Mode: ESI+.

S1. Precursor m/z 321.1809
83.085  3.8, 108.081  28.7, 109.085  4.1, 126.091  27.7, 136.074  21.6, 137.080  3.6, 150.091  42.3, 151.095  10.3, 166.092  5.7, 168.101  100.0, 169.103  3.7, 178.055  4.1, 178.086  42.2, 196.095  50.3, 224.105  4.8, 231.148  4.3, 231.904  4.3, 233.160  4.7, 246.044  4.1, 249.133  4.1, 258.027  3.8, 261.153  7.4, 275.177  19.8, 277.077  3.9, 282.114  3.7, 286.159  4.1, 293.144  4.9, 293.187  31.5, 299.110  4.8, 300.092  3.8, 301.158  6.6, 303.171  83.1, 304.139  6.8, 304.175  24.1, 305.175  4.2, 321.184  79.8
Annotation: Mass differences fit H2O to 303.171, CO to 293.187. By mass alone: 108.081 C7H10N+. No formula scored well. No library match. RT = 3.4 min

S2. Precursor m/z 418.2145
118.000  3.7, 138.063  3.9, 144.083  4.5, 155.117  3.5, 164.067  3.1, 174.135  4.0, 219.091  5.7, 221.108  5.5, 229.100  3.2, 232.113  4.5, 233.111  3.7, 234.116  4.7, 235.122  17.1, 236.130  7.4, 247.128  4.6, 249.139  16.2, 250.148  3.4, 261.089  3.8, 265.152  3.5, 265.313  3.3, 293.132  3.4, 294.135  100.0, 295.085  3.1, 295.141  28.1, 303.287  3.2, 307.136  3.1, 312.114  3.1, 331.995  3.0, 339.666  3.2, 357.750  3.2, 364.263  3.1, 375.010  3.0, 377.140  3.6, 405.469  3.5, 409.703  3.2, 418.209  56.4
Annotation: Best ion formula, uncertain: C25H28N3O3+. This scan alone may not settle the call. Confidence 0.74. RT = 3.4 min.
Peaks:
- m/z 418.209 C25H28N3O3+ precursor
- m/z 249.139 C17H17N2+ (C8H11NO3 lost)
- m/z 235.122 C16H15N2+ (C9H13NO3 lost)
- m/z 232.113 C17H14N+ (C8H14N2O3 lost)
- m/z 221.108 C15H13N2+ (C10H15NO3 lost)
- m/z 219.091 C15H11N2+ (C10H17NO3 lost)

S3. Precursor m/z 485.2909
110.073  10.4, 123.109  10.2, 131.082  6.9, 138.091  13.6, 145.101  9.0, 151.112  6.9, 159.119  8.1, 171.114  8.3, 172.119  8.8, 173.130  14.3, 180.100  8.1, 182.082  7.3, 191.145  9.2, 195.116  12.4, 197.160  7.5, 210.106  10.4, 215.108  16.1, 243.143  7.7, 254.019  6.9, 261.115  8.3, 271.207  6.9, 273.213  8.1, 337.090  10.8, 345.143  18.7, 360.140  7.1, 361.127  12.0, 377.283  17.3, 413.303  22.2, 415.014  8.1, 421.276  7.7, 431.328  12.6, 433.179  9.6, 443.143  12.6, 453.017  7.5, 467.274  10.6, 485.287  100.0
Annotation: Best ion formula, uncertain: C29H41O6+. RT = 3.4 min

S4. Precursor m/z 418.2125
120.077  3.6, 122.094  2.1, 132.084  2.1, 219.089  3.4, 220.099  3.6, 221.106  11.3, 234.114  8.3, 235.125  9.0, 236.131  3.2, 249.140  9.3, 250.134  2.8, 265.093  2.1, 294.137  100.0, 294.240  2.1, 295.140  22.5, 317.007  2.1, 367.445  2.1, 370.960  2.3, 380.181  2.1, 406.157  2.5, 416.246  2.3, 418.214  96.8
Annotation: C25H28N3O3+; most likely C25H27N3O3 as [M+H]+. No structure assigned. This scan alone may not settle the call. Confidence 0.71. RT = 3.4 min.
Peaks:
- m/z 418.214 C25H28N3O3+ precursor
- m/z 249.140 C17H17N2+ (C8H11NO3 lost)
- m/z 235.125 C16H15N2+ (C9H13NO3 lost)
- m/z 234.114 C13H16NO3+ (C12H12N2 lost)
- m/z 221.106 C15H13N2+ (C10H15NO3 lost)

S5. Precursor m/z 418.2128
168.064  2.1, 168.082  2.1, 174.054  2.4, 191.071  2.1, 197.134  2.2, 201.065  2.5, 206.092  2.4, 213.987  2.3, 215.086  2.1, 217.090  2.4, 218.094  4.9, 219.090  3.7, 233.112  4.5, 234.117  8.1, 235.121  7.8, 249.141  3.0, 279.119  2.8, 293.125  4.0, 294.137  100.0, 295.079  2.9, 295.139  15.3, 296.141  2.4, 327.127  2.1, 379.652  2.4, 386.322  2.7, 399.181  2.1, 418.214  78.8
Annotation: Best ion formula, uncertain: C25H28N3O3+. This scan alone may not settle the call. Confidence 0.84. RT = 3.4 min.
Peaks:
- m/z 418.214 C25H28N3O3+ precursor
- m/z 235.121 C16H15N2+ (C9H13NO3 lost)

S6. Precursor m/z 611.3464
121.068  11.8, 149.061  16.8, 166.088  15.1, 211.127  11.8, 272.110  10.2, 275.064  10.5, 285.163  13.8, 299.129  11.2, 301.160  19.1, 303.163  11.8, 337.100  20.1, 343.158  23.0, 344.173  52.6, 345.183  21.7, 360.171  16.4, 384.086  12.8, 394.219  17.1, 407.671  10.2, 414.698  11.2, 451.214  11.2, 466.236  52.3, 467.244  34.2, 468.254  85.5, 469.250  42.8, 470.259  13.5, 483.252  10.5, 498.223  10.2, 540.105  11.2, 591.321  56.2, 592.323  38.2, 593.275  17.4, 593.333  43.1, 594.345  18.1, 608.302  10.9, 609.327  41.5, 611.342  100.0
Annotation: C33H47N4O7+; most likely C33H46N4O7 as [M+H]+. No structure assigned. Class: Tetrapyrroles and derivatives. This scan alone may not settle the call. Confidence 0.88. RT = 3.4 min.
Chance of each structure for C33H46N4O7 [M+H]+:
- 6% CCC1C(C=C2NC(Cc3[nH]c(CC4NC(=O)C(C(C)O)=C4C)c(C)c3CCC(=O)O)=C(CCC(=O)O)C2C)NC(=O)C1C
- 4% CC=C1C(O)NC(Cc2[nH]c(C=c3[nH]c(=C(O)C4NC(=O)C(C)C4CC)c(C)c3CCC(=O)O)c(CCC(=O)O)c2C)C1C
- 90% something else
Peaks:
- m/z 611.342 C33H47N4O7+ precursor
- m/z 593.333 C33H45N4O6+ (H2O lost)
- m/z 498.223 C26H32N3O7+ (C7H15N lost)
- m/z 469.250 C30H33N2O3+ (C3H14N2O4 lost)
- m/z 468.254 C31H34NO3+ (C2H13N3O4 lost)
- m/z 467.244 C28H35O6+ (C5H12N4O lost)
- m/z 451.214 C27H31O6+ (C6H16N4O lost)
- m/z 384.086 C18H14N3O7+
- m/z 360.171 C22H22N3O2+
- m/z 344.173 C16H26NO7+
- m/z 301.160 C22H21O+
- m/z 285.163 C22H21+
- m/z 275.064 C8H11N4O7+

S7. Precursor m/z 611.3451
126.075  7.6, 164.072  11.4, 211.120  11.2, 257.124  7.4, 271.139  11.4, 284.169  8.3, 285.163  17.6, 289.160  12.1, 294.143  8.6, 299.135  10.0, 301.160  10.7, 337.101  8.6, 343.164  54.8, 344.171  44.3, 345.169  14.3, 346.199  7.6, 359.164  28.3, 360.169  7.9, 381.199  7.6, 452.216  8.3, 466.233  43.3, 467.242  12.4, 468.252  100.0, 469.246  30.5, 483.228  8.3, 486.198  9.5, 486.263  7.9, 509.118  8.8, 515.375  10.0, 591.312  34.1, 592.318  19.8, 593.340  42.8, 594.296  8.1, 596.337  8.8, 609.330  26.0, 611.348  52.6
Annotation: C33H47N4O7+; most likely C33H46N4O7 as [M+H]+. No structure assigned. Class: Tetrapyrroles and derivatives. This scan alone may not settle the call. Confidence 0.88. RT = 3.4 min.
Chance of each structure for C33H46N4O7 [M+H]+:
- 6% CCC1C(C=C2NC(Cc3[nH]c(CC4NC(=O)C(C(C)O)=C4C)c(C)c3CCC(=O)O)=C(CCC(=O)O)C2C)NC(=O)C1C
- 4% CC=C1C(O)NC(Cc2[nH]c(C=c3[nH]c(=C(O)C4NC(=O)C(C)C4CC)c(C)c3CCC(=O)O)c(CCC(=O)O)c2C)C1C
- 90% something else
Peaks:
- m/z 611.348 C33H47N4O7+ precursor
- m/z 467.242 C28H35O6+ (C5H12N4O lost)
- m/z 466.233 C26H32N3O5+ (C7H15NO2 lost)
- m/z 452.216 C25H30N3O5+ (C8H17NO2 lost)
- m/z 359.164 C24H23O3+
- m/z 344.171 C16H26NO7+
- m/z 337.101 C15H17N2O7+
- m/z 301.160 C22H21O+
- m/z 299.135 C12H19N4O5+
- m/z 289.160 C21H21O+
- m/z 285.163 C22H21+
- m/z 271.139 C11H19N4O4+
- m/z 257.124 C10H17N4O4+
- m/z 164.072 C9H10NO2+

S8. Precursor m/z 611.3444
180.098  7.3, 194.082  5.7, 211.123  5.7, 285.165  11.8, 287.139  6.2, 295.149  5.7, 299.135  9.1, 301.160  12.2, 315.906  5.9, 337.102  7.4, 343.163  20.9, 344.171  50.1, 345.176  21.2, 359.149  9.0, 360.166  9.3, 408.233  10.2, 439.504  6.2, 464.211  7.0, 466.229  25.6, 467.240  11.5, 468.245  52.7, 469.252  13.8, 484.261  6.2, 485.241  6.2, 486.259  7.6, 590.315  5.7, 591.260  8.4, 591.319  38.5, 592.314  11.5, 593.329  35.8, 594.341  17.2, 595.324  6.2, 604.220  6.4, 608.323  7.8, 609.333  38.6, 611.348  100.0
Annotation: C33H47N4O7+; most likely C33H46N4O7 as [M+H]+. No structure assigned. Class: Tetrapyrroles and derivatives. Confidence 0.89. RT = 3.4 min.
Chance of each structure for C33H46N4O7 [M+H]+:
- 7% CCC1C(C=C2NC(Cc3[nH]c(CC4NC(=O)C(C(C)O)=C4C)c(C)c3CCC(=O)O)=C(CCC(=O)O)C2C)NC(=O)C1C
- 5% CC=C1C(O)NC(Cc2[nH]c(C=c3[nH]c(=C(O)C4NC(=O)C(C)C4CC)c(C)c3CCC(=O)O)c(CCC(=O)O)c2C)C1C
- 88% something else
Peaks:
- m/z 611.348 C33H47N4O7+ precursor
- m/z 593.329 C33H45N4O6+ (H2O lost)
- m/z 486.259 C26H36N3O6+ (C7H11NO lost)
- m/z 484.261 C30H34N3O3+ (C3H13NO4 lost)
- m/z 469.252 C30H33N2O3+ (C3H14N2O4 lost)
- m/z 467.240 C28H35O6+ (C5H12N4O lost)
- m/z 359.149 C20H23O6+
- m/z 344.171 C16H26NO7+
- m/z 337.102 C15H17N2O7+
- m/z 301.160 C22H21O+
- m/z 299.135 C12H19N4O5+
- m/z 287.139 C16H19N2O3+
- m/z 211.123 C14H15N2+
- m/z 194.082 C10H12NO3+
- m/z 180.098 C5H14N3O4+

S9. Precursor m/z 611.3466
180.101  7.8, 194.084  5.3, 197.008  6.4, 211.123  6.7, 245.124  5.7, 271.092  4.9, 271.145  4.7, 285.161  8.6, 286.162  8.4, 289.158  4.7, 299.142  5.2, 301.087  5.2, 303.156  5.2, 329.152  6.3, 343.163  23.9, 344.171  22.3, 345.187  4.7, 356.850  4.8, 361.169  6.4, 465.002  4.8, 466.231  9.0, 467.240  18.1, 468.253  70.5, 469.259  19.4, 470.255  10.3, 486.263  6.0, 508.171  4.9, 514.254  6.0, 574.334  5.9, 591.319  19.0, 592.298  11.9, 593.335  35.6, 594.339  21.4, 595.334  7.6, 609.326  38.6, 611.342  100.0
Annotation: C33H47N4O7+; most likely C33H46N4O7 as [M+H]+. No structure assigned. Class: Tetrapyrroles and derivatives. This scan alone may not settle the call. Confidence 0.88. RT = 3.4 min.
Chance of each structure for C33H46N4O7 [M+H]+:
- 6% CCC1C(C=C2NC(Cc3[nH]c(CC4NC(=O)C(C(C)O)=C4C)c(C)c3CCC(=O)O)=C(CCC(=O)O)C2C)NC(=O)C1C
- 4% CC=C1C(O)NC(Cc2[nH]c(C=c3[nH]c(=C(O)C4NC(=O)C(C)C4CC)c(C)c3CCC(=O)O)c(CCC(=O)O)c2C)C1C
- 90% something else
Peaks:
- m/z 611.342 C33H47N4O7+ precursor
- m/z 593.335 C33H45N4O6+ (H2O lost)
- m/z 514.254 C27H36N3O7+ (C6H11N lost)
- m/z 467.240 C28H35O6+ (C5H12N4O lost)
- m/z 466.231 C26H32N3O5+ (C7H15NO2 lost)
- m/z 361.169 C21H21N4O2+
- m/z 345.187 C24H25O2+
- m/z 344.171 C16H26NO7+
- m/z 303.156 C13H23N2O6+
- m/z 301.087 C20H13O3+
- m/z 289.158 C21H21O+
- m/z 286.162 C9H24N3O7+
- m/z 285.161 C17H21N2O2+
- m/z 271.145 C16H19N2O2+
- m/z 271.092 C11H15N2O6+
- m/z 245.124 C9H17N4O4+
- m/z 211.123 C14H15N2+
- m/z 197.008 C8H5O6+
- m/z 180.101 C10H14NO2+

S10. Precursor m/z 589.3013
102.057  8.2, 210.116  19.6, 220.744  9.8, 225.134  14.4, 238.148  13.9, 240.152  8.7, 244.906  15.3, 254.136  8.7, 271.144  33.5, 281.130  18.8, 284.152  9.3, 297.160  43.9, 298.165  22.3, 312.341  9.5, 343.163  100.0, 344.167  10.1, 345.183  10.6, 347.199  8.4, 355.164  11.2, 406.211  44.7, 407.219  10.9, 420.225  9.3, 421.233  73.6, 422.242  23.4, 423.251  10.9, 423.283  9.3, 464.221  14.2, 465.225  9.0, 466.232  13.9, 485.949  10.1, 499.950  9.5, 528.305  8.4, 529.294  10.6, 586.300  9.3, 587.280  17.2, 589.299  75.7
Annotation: C33H41N4O6+; most likely C33H40N4O6 as [M+H]+. No structure assigned. This scan alone may not settle the call. Confidence 0.72. RT = 3.5 min.
Chance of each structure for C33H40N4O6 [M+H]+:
- 45% C=CC1=C(C)C(CC2=NC(=Cc3[nH]c(CC4NC(=O)C(C)=C4CC)c(C)c3CCC(=O)O)C(CCC(=O)O)=C2C)NC1=O
- 55% something else
Peaks:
- m/z 589.299 C33H41N4O6+ precursor
- m/z 466.232 C26H32N3O5+ (C7H9NO lost)
- m/z 465.225 C28H33O6+ (C5H8N4 lost)
- m/z 422.242 C25H32N3O3+ (C8H9NO3 lost)
- m/z 421.233 C22H33N2O6+ (C11H8N2 lost)
- m/z 406.211 C24H28N3O3+ (C9H13NO3 lost)
- m/z 298.165 C15H24NO5+
- m/z 297.160 C18H21N2O2+
- m/z 281.130 C17H17N2O2+
- m/z 271.144 C16H19N2O2+
- m/z 254.136 C8H20N3O6+

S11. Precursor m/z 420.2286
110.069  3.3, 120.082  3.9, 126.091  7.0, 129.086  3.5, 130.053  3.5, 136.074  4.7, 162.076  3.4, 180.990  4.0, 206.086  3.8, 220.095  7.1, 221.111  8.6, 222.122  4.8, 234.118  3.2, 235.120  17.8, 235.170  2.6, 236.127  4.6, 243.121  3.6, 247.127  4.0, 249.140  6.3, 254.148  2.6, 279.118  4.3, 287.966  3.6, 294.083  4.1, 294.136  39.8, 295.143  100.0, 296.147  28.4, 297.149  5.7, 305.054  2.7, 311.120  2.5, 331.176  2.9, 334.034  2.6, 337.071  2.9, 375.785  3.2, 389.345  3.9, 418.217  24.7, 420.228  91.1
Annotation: Best ion formula, uncertain: C25H30N3O3+. Confidence 0.51. RT = 3.5 min.
Peaks:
- m/z 420.228 C25H30N3O3+ precursor
- m/z 295.143 C18H19N2O2+ (C7H11NO lost)
- m/z 279.118 C22H15+ (C3H15N3O3 lost)
- m/z 249.140 C17H17N2+ (C8H13NO3 lost)
- m/z 236.127 C13H18NO3+ (C12H12N2 lost)
- m/z 126.091 C7H12NO+

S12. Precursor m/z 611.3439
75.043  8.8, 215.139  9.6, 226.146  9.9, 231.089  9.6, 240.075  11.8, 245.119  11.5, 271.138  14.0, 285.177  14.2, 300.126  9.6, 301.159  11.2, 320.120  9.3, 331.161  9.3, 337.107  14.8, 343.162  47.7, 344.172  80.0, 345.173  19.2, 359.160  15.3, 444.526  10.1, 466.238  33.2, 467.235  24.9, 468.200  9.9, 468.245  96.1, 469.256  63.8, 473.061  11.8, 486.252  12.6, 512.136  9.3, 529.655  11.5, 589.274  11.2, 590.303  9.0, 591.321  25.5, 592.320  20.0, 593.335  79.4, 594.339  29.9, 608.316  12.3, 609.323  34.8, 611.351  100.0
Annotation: Mass differences fit H2O to 593.335. By mass alone: 75.043 C3H7O2+. No formula scored well. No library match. RT = 3.5 min

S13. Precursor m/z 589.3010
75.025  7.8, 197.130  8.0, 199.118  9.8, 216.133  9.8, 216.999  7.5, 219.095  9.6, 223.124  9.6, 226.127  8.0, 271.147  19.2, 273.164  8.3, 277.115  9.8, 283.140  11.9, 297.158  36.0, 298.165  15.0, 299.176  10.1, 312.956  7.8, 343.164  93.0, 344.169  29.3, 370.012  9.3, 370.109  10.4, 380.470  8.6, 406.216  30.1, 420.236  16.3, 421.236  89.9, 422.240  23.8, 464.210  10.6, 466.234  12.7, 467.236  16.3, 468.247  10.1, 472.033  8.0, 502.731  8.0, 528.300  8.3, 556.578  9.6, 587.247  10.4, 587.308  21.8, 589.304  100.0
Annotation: Best ion formula, uncertain: C33H41N4O6+. Confidence 0.68. RT = 3.5 min.
Chance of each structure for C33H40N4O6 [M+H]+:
- 43% C=CC1=C(C)C(CC2=NC(=Cc3[nH]c(CC4NC(=O)C(C)=C4CC)c(C)c3CCC(=O)O)C(CCC(=O)O)=C2C)NC1=O
- 3% C=CC1=C(C)C(=O)NC1CC1=NC(=Cc2[nH]c(CC3NC(=O)C(CC)=C3C)c(C)c2CCC(=O)O)C(CCC(=O)O)=C1C
- 54% something else
Peaks:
- m/z 589.304 C33H41N4O6+ precursor
- m/z 468.247 C26H34N3O5+ (C7H7NO lost)
- m/z 467.236 C30H31N2O3+ (C3H10N2O3 lost)
- m/z 370.109 C23H16NO4+
- m/z 343.164 C19H23N2O4+
- m/z 299.176 C18H23N2O2+
- m/z 298.165 C15H24NO5+
- m/z 297.158 C18H21N2O2+
- m/z 283.140 C12H19N4O4+
- m/z 277.115 C9H17N4O6+
- m/z 273.164 C21H21+
- m/z 271.147 C21H19+
- m/z 223.124 C15H15N2+
- m/z 216.133 C9H18N3O3+
- m/z 199.118 C8H15N4O2+
- m/z 197.130 C10H17N2O2+

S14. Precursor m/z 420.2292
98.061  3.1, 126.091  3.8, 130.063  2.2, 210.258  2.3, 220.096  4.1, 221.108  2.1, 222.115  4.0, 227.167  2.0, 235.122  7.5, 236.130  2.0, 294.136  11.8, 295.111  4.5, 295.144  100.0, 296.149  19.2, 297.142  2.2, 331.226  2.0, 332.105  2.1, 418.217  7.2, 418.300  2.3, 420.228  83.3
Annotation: Best ion formula, uncertain: C25H30N3O3+. Confidence 0.66. RT = 3.5 min.
Peaks:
- m/z 420.228 C25H30N3O3+ precursor
- m/z 295.144 C18H19N2O2+ (C7H11NO lost)
- m/z 295.111 C22H15O+ (C3H15N3O2 lost)
- m/z 235.122 C16H15N2+ (C9H15NO3 lost)
- m/z 220.096 C12H14NO3+

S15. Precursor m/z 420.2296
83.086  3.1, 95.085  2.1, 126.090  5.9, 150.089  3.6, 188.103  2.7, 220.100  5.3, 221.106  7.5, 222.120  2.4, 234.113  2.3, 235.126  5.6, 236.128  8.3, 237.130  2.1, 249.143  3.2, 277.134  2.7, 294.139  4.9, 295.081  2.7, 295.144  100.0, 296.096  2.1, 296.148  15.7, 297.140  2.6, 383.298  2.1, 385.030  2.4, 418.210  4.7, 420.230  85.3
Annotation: Best ion formula, uncertain: C25H30N3O3+. Confidence 0.66. RT = 3.5 min.
Peaks:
- m/z 420.230 C25H30N3O3+ precursor
- m/z 295.144 C18H19N2O2+ (C7H11NO lost)
- m/z 236.128 C13H18NO3+ (C12H12N2 lost)
- m/z 221.106 C15H13N2+ (C10H17NO3 lost)

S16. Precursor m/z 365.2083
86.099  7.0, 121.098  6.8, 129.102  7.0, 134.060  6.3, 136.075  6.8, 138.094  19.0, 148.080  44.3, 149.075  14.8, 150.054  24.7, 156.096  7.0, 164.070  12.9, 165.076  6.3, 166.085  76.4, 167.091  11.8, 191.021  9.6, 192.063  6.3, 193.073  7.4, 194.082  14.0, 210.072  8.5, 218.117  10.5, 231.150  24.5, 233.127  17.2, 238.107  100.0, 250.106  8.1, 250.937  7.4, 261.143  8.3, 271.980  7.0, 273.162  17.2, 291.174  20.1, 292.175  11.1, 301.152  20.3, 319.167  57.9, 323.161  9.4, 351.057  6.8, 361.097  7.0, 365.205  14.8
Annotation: Best ion formula, uncertain: C19H29N2O5+. Confidence 0.55. RT = 3.5 min.
Peaks:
- m/z 365.205 C19H29N2O5+ precursor
- m/z 323.161 C16H23N2O5+ (C3H6 lost)
- m/z 319.167 C17H23N2O4+ (C2H6O lost)
- m/z 261.143 C11H21N2O5+ (C8H8 lost)
- m/z 250.106 C13H16NO4+ (C6H13NO lost)
- m/z 238.107 C12H16NO4+ (C7H13NO lost)
- m/z 231.150 C14H19N2O+ (C5H10O4 lost)
- m/z 218.117 C13H16NO2+ (C6H13NO3 lost)
- m/z 194.082 C10H12NO3+ (C9H17NO2 lost)
- m/z 166.085 C9H12NO2+ (C10H17NO3 lost)
- m/z 164.070 C9H10NO2+
- m/z 150.054 C8H8NO2+
- m/z 136.075 C8H10NO+
- m/z 134.060 C8H8NO+
- m/z 129.102 C6H13N2O+
- m/z 121.098 C4H13N2O2+

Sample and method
Species: Homo sapiens
Instrument: impact
Time: day 24
Extract: ethanol-water (9:1)
Material: feces
Method: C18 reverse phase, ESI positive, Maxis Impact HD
Clinical group: healthy
Project: Malawi Legume Study
